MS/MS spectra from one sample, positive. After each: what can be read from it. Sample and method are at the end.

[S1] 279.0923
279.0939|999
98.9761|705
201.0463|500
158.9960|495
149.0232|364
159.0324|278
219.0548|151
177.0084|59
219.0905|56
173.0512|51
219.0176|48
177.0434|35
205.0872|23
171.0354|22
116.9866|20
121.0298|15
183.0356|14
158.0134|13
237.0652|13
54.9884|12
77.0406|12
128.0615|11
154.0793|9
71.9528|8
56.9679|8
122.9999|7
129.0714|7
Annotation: Ion formula C18H16OP+; adduct and structure open. Some main peaks are unassigned, so the spectrum may be mixed. Retention 4.5 min.

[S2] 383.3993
383.4010|999 (C24H51N2O+ (precursor))
338.3399|122 (C22H44NO+ loss of C2H7N)
81.0718|29
324.3249|26 (C21H42NO+ loss of C3H9N)
366.3275|21
365.3207|21
109.1010|19 (C8H13+)
303.3076|19
247.2405|17
102.0970|15
366.3451|14
158.9072|9
145.1000|9
59.0725|8
71.0868|6
59.0633|6
212.2120|5
Annotation: Ion formula probably C24H51N2O+. A better scan would help confirm this. Retention 4.5 min.

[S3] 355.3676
338.3419|999 (C22H44NO+ loss of NH3)
321.3162|370
303.3053|218
135.1169|68 (C10H15+)
83.0869|62
97.1018|61 (C7H13+)
69.0718|58
149.1325|53 (C11H17+)
121.1018|48 (C9H13+)
95.0865|44 (C7H11+)
57.0724|42
81.0710|37
111.1174|33
163.1485|31
55.0569|31
109.1018|30
114.0918|30
337.2666|28
128.1065|28
355.3711|28 (C22H47N2O+ (precursor))
71.0871|27
282.2797|26
177.1644|25
123.1172|25
139.1121|24
254.2477|24
125.0955|24
100.0763|23
Annotation: Ion formula probably C22H47N2O+. Retention 4.6 min.

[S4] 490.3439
473.3172|999 (C29H46O3P+ loss of NH3)
361.1923|653 (C21H30O3P+)
417.2552|467 (C25H38O3P+ loss of C4H11N)
305.1294|199 (C17H22O3P+)
249.0672|88 (C13H14O3P+)
490.3437|64 (C29H49NO3P+ (precursor))
Annotation: Ion formula probably C29H49NO3P+. Class: Benzene and substituted derivatives. Retention 4.7 min.
Ranked candidates for C29H45O3P [M+NH4]+: bis(2,4-ditert-butylphenyl) methyl phosphite, COP(Oc1ccc(C(C)(C)C)cc1C(C)(C)C)Oc1ccc(C(C)(C)C)cc1C(C)(C)C (30%) | CC(C)(C)c1ccc(OP(C)(=O)Oc2ccc(C(C)(C)C)cc2C(C)(C)C)c(C(C)(C)C)c1 (11%) | none of these (59%)

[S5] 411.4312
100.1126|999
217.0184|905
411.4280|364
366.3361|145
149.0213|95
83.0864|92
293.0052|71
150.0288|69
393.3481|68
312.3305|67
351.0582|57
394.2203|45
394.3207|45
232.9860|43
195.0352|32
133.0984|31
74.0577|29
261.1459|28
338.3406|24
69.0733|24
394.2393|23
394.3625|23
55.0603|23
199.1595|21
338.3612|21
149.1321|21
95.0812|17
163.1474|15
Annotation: By mass alone: 100.1126 C6H14N+, 83.0864 C6H11+. Retention 4.8 min.

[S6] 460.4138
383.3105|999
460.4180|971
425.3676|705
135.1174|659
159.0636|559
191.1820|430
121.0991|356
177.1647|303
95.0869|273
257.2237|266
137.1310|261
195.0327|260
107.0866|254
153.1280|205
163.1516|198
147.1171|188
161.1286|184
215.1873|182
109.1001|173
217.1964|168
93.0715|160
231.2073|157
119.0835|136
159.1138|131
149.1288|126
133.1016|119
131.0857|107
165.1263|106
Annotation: Ion formula C30H54NO2+; adduct and structure open. A better scan would help confirm this. Retention 4.8 min.

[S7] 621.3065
621.3080|999 (C33H51O7P2+ (precursor))
509.1861|341 (C25H35O7P2+)
284.3304|242
565.2476|212 (C29H43O7P2+ loss of C4H8)
453.1168|80
223.0502|72 (C4H17O6P2+)
335.1773|55 (C19H28O3P+)
279.1182|46 (C22H15+)
271.2035|42
526.2147|31
397.0628|28 (C17H19O7P2+)
612.8828|24
433.1533|22 (C19H31O7P2+)
215.1435|21 (C15H19O+)
538.2486|18
177.1126|15
619.2996|12
297.1256|12
243.1754|12
525.2182|10
147.1197|9
133.0858|9
556.2592|9
556.2759|8
241.0652|8
195.0365|6
509.2389|6
377.0933|6
Annotation: Ion C33H51O7P2+, likely [M+H]+ of C33H50O7P2; structure open. Class: Benzene and substituted derivatives. Retention 4.8 min.
Ranked candidates for C33H50O7P2 [M+H]+: CC(C)(C)c1ccc(OP2OCC3(CO2)COP(=O)(Oc2ccc(C(C)(C)C)cc2C(C)(C)C)OC3)c(C(C)(C)C)c1 (30%) | CC(C)(C)c1ccc(OP2(=O)OCC3(CO2)COP(=O)(c2ccc(C(C)(C)C)cc2C(C)(C)C)OC3)c(C(C)(C)C)c1 (in silico) (4%) | none of these (66%)

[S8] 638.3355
621.3082|999 (C33H51O7P2+ loss of NH3)
509.1825|265 (C25H35O7P2+)
565.2435|185
638.3354|143 (C33H54NO7P2+ (precursor))
453.1208|59 (C21H27O7P2+)
335.1768|54
279.1150|41 (C15H20O3P+)
223.0527|35
271.2047|30
Annotation: Ion formula probably C33H54NO7P2+. Retention 4.8 min.
Ranked candidates for C33H50O7P2 [M+NH4]+: CC(C)(C)c1ccc(OP2OCC3(CO2)COP(=O)(Oc2ccc(C(C)(C)C)cc2C(C)(C)C)OC3)c(C(C)(C)C)c1 (39%) | none of these (61%)

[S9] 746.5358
746.5382|999 (C40H77NO9P+ (precursor))
184.0727|225 (C5H15NO4P+)
728.5070|53
728.5317|35
59.0627|34
587.5074|15 (C38H67O4+)
339.2916|13
605.5149|11 (C38H69O5+)
587.4800|11 (C34H68O5P+)
688.4771|10
631.5324|10
605.5536|7
284.3319|7
125.0027|6
Annotation: A weak lead: PC 32:2;O, C40H76NO9P, [M+H]+. Retention 4.9 min.

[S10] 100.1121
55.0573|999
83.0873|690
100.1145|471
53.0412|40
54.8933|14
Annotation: Ion formula C6H14N+; adduct and structure open. Retention 4.9 min.

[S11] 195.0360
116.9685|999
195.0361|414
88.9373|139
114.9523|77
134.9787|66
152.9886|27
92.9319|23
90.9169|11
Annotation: Likely inorganic or metal-containing ion. Retention 4.9 min.

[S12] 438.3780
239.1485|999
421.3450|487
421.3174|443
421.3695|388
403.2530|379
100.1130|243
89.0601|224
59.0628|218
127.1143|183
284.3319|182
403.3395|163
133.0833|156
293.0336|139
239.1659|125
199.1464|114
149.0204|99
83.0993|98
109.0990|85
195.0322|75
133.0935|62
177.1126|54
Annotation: By mass alone: 100.1130 C6H14N+, 89.0601 C4H9O2+. Possible markers: 89.0601 (polyethylene glycol unit). Retention 4.9 min.

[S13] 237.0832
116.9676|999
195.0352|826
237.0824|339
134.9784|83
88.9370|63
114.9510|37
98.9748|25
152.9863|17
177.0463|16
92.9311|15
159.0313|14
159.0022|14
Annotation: Likely calcium adduct ion: CaC8H21O3S+. Retention 4.9 min.

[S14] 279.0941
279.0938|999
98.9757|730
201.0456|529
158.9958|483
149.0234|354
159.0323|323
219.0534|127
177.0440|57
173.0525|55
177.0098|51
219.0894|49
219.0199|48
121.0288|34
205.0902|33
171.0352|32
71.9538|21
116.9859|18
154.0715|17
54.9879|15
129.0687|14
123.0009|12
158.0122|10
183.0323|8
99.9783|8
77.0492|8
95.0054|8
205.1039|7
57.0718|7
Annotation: Ion formula C18H16OP+; adduct and structure open. Some main peaks are unassigned, so the spectrum may be mixed. Retention 4.9 min.

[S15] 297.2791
297.2797|999 (C19H37O2+ (precursor))
265.2516|545 (C18H33O+ loss of CH4O)
247.2437|412 (C18H31+ loss of CH6O2)
135.1180|121
69.0726|112
121.1035|91
83.0894|89
150.0305|82
107.0838|77
97.1017|74 (C7H13+)
79.0553|72 (C6H7+)
81.0740|70
57.0718|70
163.1462|68
149.1317|65 (C11H17+)
97.0648|60 (C6H9O+)
95.0860|58 (C7H11+)
111.1169|48 (C8H15+)
153.1256|45
111.0784|44
67.0573|42
191.1841|42
123.1167|40 (C9H15+)
116.9693|39
223.2018|36
71.0852|36 (C5H11+)
59.0604|35
205.1960|35
Annotation: Ion formula C19H37O2+; adduct and structure open. Class: Fatty Acyls. Retention 4.9 min.

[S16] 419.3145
149.0242|999 (C8H5O3+)
419.3148|876 (C26H43O4+ (precursor))
127.1479|200 (C9H19+)
71.0880|168
275.1626|154
293.1701|133
85.1011|99 (C6H13+)
167.0353|65
57.0719|52
314.9893|33
275.1761|30
57.0780|23
380.8865|18
293.1913|16
121.0275|14
184.0735|12
284.3284|10
121.0373|10
Annotation: Ion formula probably C26H43O4+. This spectrum alone may not be enough to confirm it. Retention 5.0 min.
Ranked candidates for C26H42O4 [M+H]+: Diisononyl phthalate, CC(C)CCCCCCOC(=O)c1ccccc1C(=O)OCCCCCCC(C)C (21%) | Bis(3,5,5-trimethylhexyl) phthalate, CC(CCOC(=O)c1ccccc1C(=O)OCCC(C)CC(C)(C)C)CC(C)(C)C (5%) | none of these (74%)

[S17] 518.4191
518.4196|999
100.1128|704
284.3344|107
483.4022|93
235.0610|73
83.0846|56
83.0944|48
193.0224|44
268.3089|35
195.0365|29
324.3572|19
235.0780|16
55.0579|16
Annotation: By mass alone: 100.1128 C6H14N+, 83.0846 C6H11+. Retention 5.0 min.

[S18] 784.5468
643.5239|999 (C41H72O3P+)
625.5178|580
766.5373|573 (C43H77NO8P+ loss of H2O)
184.0735|441 (C5H15NO4P+)
339.2927|69
357.3099|57
599.5222|54 (C36H71O6+)
337.2798|44
721.4976|41
725.4568|37
100.1174|25
361.2847|24
721.5173|24
Annotation: Ion formula probably C43H79NO9P+. Class: Glycerophospholipids. Retention 5.0 min.

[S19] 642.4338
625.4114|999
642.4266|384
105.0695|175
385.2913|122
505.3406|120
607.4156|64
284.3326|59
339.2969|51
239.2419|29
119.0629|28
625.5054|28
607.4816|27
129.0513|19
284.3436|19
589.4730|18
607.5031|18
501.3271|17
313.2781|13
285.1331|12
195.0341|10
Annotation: Neutral losses: NH3 to 625.4114. By mass alone: 105.0695 C8H9+. Retention 5.0 min.

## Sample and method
Organism or sample type: Homo sapiens
Method: positive mode QTOF
Strain: Huh-7
Material: cultured liver cells
Dataset: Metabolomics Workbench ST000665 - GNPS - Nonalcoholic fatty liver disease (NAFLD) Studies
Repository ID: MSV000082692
